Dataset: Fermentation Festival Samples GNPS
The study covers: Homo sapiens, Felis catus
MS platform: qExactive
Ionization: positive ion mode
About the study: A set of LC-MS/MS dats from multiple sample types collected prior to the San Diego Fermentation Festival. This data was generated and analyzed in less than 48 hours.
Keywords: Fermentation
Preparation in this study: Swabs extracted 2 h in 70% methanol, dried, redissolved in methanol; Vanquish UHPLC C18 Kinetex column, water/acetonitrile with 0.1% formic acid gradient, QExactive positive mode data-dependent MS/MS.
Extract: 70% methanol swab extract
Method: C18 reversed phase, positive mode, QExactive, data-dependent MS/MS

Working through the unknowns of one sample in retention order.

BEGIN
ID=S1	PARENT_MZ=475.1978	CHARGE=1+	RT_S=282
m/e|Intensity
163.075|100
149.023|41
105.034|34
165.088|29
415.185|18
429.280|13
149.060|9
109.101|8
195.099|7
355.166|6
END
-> Low-mass fragments fit 109.101 C8H13+.

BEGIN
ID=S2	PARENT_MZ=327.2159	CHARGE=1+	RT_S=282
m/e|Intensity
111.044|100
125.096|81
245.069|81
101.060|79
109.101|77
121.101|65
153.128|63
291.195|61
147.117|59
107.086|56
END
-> Low-mass fragments fit 125.096 C8H13O+, 111.044 C6H7O2+, 101.060 C5H9O2+.

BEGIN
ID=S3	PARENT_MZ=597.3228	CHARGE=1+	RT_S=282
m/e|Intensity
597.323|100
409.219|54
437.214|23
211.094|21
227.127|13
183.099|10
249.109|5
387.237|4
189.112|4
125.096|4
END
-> Low-mass fragments fit 125.096 C8H13O+.

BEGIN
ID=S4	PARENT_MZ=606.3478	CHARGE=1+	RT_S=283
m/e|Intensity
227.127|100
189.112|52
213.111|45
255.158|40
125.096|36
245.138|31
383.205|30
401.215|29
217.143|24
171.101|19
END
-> Low-mass fragments fit 125.096 C8H13O+.

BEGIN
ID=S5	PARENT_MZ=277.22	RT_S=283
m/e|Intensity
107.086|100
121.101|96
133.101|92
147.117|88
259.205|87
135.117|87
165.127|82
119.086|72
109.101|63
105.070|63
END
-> Unknown.

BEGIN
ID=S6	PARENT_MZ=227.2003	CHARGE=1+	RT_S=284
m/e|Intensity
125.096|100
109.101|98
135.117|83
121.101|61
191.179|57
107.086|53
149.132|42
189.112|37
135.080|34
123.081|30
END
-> Low-mass fragments fit 125.096 C8H13O+, 109.101 C8H13+.

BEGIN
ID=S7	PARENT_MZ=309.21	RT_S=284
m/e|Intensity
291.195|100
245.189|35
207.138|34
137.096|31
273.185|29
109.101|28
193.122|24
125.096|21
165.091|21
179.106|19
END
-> Low-mass fragments fit 109.101 C8H13+.

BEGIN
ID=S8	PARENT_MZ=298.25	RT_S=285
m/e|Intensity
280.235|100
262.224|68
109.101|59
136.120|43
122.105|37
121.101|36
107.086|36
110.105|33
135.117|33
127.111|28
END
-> Low-mass fragments fit 121.101 C9H13+, 109.101 C8H13+, 107.086 C8H11+.
